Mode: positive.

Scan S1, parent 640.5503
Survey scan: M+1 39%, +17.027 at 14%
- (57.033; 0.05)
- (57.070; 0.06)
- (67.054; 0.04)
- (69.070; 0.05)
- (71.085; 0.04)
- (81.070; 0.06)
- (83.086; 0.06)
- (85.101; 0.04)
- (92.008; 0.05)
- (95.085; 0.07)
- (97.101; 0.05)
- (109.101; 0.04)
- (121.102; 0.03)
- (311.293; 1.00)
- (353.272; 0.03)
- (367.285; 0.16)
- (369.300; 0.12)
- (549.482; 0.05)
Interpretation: Fragments: 369.300 C22H41O4+, 367.285 C22H39O4+, 311.293 C20H39O2+, 95.085 C7H11+. Ion formula probably C38H74NO6+. tR 1308 s. CE 30.

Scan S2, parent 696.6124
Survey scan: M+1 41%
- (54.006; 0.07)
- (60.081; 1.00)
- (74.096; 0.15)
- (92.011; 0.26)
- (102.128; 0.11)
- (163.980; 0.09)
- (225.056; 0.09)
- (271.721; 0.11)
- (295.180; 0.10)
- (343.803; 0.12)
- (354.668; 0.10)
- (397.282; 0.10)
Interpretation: Ion formula probably C42H82NO6+. This scan alone may not settle the call. tR 1308 s. CE 30.

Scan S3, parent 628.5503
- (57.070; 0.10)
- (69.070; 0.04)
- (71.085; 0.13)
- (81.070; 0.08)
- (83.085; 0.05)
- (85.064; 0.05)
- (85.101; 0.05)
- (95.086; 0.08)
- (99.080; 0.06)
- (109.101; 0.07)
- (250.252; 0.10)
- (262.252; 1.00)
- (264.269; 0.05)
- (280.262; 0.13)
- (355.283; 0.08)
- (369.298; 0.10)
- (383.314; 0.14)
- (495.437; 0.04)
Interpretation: Composition C37H74NO6+; not identified further. Likely class: Glycerolipids. This scan alone may not settle the call. The spectrum may be mixed. tR 1309 s. CE 30.

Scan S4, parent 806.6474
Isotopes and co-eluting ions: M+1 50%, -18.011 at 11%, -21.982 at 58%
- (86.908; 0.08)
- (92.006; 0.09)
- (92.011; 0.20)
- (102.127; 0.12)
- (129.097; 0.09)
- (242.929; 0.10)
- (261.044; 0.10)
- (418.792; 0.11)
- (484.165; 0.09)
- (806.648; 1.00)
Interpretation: Composition C46H89NNaO8+; not identified further. Another ion of the same compound would help confirm this. tR 1309 s. CE 30.

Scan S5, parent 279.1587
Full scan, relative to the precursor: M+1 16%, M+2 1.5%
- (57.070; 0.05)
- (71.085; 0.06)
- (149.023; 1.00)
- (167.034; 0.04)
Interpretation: Fragments: 149.023 C8H5O3+, 71.085 C5H11+, 57.070 C4H9+. Tentatively MEHP, CCCCC(CC)COC(=O)c1ccccc1C(=O)O (C16H22O4, [M+H]+). Likely class: Benzene and substituted derivatives. tR 1308 s. CE 30.
Candidates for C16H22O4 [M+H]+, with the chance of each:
MEHP, CCCCC(CC)COC(=O)c1ccccc1C(=O)O 0.67
Octyl hydrogen phthalate, CCCCCCCCOC(=O)c1ccccc1C(=O)O 0.04
not listed 0.29

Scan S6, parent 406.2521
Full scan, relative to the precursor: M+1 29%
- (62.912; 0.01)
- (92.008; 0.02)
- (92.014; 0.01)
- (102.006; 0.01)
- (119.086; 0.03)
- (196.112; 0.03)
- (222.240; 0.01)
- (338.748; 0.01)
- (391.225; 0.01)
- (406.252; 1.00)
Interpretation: Composition C30H32N+; not identified further. This scan alone may not settle the call. tR 1308 s. CE 30.

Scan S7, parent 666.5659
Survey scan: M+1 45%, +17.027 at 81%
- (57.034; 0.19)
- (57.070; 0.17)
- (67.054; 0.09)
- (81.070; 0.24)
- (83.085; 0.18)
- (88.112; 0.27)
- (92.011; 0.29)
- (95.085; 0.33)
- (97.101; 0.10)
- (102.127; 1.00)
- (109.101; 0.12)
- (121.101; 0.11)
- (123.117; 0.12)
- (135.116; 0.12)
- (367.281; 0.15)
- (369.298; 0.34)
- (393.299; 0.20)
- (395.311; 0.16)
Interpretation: Fragment formulas: 369.298 C22H41O4+, 95.085 C7H11+. Ion formula probably C40H76NO6+. Likely class: Glycerolipids. tR 1309 s. CE 30.

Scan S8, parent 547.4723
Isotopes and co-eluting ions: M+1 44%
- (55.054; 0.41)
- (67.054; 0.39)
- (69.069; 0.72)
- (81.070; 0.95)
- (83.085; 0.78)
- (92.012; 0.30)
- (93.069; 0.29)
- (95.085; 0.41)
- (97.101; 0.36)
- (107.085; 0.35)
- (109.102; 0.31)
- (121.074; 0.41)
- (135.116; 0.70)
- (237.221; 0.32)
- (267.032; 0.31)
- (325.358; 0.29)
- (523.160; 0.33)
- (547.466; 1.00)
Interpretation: Candidate ion formulas, none certain: C35H63O4+ (score 0.54, explains 69%). Under C35H63O4+: assigned ions: 135.116 C10H15+, 95.085 C7H11+, 83.085 C6H11+, 81.070 C6H9+, 69.069 C5H9+, 55.054 C4H7+. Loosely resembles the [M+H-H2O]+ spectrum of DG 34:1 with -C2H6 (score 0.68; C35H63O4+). tR 1307 s. CE 30.

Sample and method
Species: Mus musculus
MS platform: Thermo Q Exactive Orbitrap
Genotype: wild type
Treatment: even-chain fatty acid mix (FA 16:0, FA 16:1(9Z))
Dose: 100 uM
Strain: 3T3-L1
Time: 96 h
Material: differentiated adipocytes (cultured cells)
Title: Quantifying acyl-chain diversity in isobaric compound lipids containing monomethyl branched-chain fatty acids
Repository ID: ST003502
